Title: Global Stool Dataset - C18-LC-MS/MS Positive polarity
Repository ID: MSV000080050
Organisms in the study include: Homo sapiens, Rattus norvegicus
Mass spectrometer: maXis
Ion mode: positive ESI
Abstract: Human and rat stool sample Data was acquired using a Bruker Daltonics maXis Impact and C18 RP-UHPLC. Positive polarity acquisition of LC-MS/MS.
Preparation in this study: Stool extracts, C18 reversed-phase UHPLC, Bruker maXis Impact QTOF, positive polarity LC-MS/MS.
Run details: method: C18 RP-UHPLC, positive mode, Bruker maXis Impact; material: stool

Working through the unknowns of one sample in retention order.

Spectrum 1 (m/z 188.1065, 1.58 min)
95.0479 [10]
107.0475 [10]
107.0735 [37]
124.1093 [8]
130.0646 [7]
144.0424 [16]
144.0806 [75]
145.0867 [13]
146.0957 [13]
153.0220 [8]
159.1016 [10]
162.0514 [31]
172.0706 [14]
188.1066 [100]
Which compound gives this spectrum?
Precursor loses C2H2O to 146.0957. Fragments: 146.0957 C10H12N+, 144.0806 C10H10N+, 130.0646 C9H8N+, 107.0475 C7H7O+, 95.0479 C6H7O+. C12H14NO+; most likely C12H13NO as [M+H]+. No structure assigned. (p = 0.79)

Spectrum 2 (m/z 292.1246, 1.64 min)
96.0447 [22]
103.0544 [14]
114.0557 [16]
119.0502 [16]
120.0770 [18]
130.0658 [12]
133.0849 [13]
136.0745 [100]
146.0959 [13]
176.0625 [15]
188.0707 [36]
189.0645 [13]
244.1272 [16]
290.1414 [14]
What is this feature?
No confident formula. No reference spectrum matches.

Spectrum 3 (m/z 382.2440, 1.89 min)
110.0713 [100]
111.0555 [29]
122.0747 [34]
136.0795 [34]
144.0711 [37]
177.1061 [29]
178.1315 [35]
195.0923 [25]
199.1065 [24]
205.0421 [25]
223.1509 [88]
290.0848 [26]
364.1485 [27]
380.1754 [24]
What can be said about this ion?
Assigned ions: 111.0555 C5H7N2O+, 110.0713 C5H8N3+. Best ion formula, uncertain: C18H32N5O4+.

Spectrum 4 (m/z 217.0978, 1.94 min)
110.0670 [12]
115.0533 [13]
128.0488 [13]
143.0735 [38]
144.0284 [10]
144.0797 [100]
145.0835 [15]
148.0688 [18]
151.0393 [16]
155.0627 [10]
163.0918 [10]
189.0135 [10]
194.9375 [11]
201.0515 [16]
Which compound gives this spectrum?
Main product ions: 144.0797 C10H10N+, 115.0533 C9H7+. Best ion formula, uncertain: C12H13N2O2+.

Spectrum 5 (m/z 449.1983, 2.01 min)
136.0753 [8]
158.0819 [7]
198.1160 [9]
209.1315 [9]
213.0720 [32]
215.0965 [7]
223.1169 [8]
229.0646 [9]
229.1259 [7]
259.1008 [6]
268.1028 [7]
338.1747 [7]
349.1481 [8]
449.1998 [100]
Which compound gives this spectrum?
No confident formula. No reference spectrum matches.

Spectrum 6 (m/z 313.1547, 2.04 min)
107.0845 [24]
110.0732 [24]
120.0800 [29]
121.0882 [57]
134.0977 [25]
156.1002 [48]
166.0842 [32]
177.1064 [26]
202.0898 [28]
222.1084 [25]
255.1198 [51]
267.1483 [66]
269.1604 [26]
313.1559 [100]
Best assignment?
Precursor loses CH2O2 to 267.1483. Low-mass fragments fit 120.0800 C8H10N+, 107.0845 C8H11+. No confident formula. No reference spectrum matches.

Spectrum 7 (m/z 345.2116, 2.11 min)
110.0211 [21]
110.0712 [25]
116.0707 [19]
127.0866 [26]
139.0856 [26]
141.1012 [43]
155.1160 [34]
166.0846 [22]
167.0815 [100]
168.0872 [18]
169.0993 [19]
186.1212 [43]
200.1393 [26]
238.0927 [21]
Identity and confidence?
C15H29N4O5+; most likely C15H28N4O5 as [M+H]+. No structure assigned. A better scan would help confirm this. (p = 0.75)

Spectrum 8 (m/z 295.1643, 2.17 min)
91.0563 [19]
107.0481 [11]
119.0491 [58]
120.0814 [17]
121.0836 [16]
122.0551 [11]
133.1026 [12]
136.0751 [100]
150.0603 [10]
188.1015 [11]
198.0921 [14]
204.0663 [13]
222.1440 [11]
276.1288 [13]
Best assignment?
C15H23N2O4+; most likely C15H22N2O4 as [M+H]+. No structure assigned. (p = 0.82)

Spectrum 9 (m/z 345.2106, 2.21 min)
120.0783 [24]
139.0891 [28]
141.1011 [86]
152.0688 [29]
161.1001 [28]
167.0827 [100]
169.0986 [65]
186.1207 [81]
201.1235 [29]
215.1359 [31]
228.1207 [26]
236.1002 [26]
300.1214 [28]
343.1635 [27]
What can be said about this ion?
Best ion formula, uncertain: C15H29N4O5+. A better scan would help confirm this.

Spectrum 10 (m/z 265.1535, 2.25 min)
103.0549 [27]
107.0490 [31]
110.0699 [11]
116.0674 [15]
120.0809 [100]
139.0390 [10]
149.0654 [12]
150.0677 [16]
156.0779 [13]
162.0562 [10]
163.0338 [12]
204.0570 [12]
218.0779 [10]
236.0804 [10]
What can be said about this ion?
Peaks explained: 120.0809 C8H10N+, 107.0490 C7H7O+. C14H21N2O3+; most likely C14H20N2O3 as [M+H]+. No structure assigned. (p = 0.75)

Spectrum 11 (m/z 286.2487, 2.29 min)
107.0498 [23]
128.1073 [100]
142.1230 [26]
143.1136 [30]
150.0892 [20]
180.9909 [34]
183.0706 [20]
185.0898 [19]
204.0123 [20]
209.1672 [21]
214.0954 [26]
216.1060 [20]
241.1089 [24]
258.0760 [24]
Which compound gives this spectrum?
Low-mass fragments fit 142.1230 C8H16NO+, 128.1073 C7H14NO+. No confident formula. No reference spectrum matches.

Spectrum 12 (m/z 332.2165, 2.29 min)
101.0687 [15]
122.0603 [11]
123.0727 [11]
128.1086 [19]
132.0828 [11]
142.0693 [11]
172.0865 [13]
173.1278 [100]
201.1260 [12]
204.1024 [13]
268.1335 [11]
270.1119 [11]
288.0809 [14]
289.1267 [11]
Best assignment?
C15H30N3O5+; most likely C15H29N3O5 as [M+H]+. No structure assigned. A better scan would help confirm this. (p = 0.91)

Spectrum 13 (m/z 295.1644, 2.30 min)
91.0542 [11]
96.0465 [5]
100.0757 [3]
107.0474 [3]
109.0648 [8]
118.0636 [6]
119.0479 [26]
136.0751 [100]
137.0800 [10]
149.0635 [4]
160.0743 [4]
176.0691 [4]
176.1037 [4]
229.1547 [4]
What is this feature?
Assigned ions: 136.0751 C8H10NO+, 119.0479 C8H7O+. Likely H-Tyr-Leu-OH, CC(C)CC(NC(=O)C(N)Cc1ccc(O)cc1)C(=O)O or a close isomer (C15H22N2O4, [M+H]+). (p = 0.90).
Ranked candidates for C15H22N2O4 [M+H]+: H-Tyr-Leu-OH, CC(C)CC(NC(=O)C(N)Cc1ccc(O)cc1)C(=O)O (0.38); H-Tyr-Ile-OH, CCC(C)C(NC(=O)C(N)Cc1ccc(O)cc1)C(=O)O (0.09); other (0.53)

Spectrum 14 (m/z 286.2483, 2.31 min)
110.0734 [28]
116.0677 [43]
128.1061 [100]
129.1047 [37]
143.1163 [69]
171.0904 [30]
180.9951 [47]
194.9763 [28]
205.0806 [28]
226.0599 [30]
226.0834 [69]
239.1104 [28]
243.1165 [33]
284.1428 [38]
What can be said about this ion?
No confident formula. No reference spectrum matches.

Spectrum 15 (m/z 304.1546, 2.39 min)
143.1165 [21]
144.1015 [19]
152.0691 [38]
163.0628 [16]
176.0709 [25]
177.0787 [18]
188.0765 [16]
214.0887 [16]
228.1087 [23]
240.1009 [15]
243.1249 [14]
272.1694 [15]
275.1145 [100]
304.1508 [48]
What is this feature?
Fragment formulas: 176.0709 C10H10NO2+, 152.0691 C8H10NO2+. Best ion formula, uncertain: C17H22NO4+. (p = 0.80)

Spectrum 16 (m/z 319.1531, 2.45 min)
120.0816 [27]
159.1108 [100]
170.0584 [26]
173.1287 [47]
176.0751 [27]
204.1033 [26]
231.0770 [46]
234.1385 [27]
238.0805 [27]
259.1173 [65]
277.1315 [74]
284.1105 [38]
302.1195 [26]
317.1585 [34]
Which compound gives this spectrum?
Best ion formula, uncertain: C14H19N6O3+. A better scan would help confirm this.

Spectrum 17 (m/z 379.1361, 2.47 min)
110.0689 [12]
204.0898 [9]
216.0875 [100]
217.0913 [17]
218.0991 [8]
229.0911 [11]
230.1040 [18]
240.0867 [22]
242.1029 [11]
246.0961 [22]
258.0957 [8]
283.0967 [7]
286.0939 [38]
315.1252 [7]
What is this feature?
C15H19N6O6+; most likely C15H18N6O6 as [M+H]+. No structure assigned. A better scan would help confirm this. (p = 0.85).
Ranked candidates for C15H18N6O6 [M+H]+: COC(=O)NC(C(=O)O)C(O)Cc1c(C)nc2n(C)c3nc[nH]c3c(=O)n12 (in silico) (0.18); other (0.82)

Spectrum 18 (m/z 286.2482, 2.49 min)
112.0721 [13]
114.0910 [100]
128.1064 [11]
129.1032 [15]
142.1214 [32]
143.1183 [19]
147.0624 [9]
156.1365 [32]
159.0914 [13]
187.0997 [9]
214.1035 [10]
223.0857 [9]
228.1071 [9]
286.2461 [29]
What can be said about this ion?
Low-mass fragments fit 143.1183 C7H15N2O+. Tentative formulas, best first: C15H32N3O2+ 0.48. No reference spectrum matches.

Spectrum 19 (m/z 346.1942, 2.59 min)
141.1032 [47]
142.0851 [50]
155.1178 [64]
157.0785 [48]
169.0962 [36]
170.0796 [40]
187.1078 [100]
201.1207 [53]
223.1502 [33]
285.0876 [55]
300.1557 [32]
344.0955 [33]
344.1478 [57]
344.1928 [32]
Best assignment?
Best ion formula, uncertain: C15H28N3O6+. A better scan would help confirm this.

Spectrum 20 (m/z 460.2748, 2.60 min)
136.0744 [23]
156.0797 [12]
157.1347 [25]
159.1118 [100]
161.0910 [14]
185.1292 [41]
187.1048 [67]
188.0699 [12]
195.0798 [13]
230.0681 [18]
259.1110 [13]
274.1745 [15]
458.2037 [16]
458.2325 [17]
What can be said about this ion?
C20H38N5O7+; most likely C20H37N5O7 as [M+H]+. No structure assigned. A better scan would help confirm this. (p = 0.79)

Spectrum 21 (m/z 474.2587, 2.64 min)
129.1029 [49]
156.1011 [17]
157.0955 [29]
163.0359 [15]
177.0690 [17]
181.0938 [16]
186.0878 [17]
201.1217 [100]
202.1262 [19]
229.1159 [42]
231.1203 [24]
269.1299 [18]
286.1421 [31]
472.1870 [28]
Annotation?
Best ion formula, uncertain: C20H36N5O8+. A better scan would help confirm this. (p = 0.68)

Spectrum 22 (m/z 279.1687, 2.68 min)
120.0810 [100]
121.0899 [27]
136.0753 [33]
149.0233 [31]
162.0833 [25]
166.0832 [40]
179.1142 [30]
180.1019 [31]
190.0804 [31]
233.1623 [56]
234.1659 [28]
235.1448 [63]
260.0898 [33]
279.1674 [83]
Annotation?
Precursor loses CH2O2 to 233.1623. The ion is C15H23N2O3+. A better scan would help confirm this.

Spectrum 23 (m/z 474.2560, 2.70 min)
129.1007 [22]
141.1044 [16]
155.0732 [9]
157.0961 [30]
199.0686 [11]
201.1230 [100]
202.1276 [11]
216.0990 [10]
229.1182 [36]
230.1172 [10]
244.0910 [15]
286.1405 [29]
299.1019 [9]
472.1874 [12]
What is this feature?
C20H36N5O8+; most likely C20H35N5O8 as [M+H]+. No structure assigned. A better scan would help confirm this. (p = 0.89)

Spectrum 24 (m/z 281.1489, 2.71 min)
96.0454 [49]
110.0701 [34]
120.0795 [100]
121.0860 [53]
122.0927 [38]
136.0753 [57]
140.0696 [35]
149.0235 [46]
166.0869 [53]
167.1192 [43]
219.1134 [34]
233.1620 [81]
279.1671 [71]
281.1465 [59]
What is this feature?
Low-mass fragments fit 121.0860 C5H13O3+, 110.0701 C5H8N3+. No confident formula. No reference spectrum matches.

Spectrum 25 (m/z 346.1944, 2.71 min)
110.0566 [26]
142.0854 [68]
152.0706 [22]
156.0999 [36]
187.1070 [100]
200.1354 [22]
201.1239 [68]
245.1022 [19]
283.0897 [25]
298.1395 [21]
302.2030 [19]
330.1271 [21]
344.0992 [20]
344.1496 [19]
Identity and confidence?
Precursor loses CO2 to 302.2030, C6H10O4 to 200.1354. Best ion formula, uncertain: C15H28N3O6+. A better scan would help confirm this.

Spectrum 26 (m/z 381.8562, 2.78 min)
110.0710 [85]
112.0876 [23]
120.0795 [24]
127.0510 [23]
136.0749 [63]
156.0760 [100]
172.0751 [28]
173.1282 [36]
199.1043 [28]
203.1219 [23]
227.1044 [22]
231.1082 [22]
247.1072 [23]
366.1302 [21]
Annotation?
No confident formula. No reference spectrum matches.

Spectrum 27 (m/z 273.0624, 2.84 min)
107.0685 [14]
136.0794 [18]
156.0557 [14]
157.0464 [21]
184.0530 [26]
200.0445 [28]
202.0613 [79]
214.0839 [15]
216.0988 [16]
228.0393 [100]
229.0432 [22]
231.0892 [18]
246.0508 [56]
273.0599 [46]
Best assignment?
Precursor loses HCN to 246.0508, CH3NO to 228.0393. No confident formula. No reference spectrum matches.

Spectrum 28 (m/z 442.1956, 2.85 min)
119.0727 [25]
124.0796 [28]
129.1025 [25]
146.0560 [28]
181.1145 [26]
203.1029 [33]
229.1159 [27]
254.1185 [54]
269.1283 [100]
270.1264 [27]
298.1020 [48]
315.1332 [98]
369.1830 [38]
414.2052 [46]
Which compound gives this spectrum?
Best ion formula, uncertain: C23H28N3O6+. A better scan would help confirm this. (p = 0.70)

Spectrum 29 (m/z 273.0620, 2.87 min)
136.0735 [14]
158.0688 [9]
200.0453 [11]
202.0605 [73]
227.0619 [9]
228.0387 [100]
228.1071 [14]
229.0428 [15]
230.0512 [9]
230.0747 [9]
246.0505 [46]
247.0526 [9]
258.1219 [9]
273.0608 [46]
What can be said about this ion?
Precursor loses HCN to 246.0505, CH3NO to 228.0387. Assigned ions: 246.0505 C11H8N3O4+, 228.0387 C11H6N3O3+, 202.0605 C10H8N3O2+. Best ion formula, uncertain: C12H9N4O4+. (p = 0.55).
Ranked candidates for C12H8N4O4 [M+H]+: 7-methyl-2,4-dioxo-1H-benzo[g]pteridine-8-carboxylic acid, Cc1cc2nc3c(=O)[nH]c(=O)[nH]c3nc2cc1C(=O)O (0.15); 10-methyl-2,4-dioxobenzo[g]pteridine-7-carboxylic acid, Cn1c2nc(=O)[nH]c(=O)c-2nc2cc(C(=O)O)ccc21 (0.09); 5-methyl-[1,3]benzodioxolo[5,6-g]pteridine-7,9-dione, Cn1c2nc(=O)[nH]c(=O)c-2nc2cc3c(cc21)OCO3 (0.03); other (0.73)
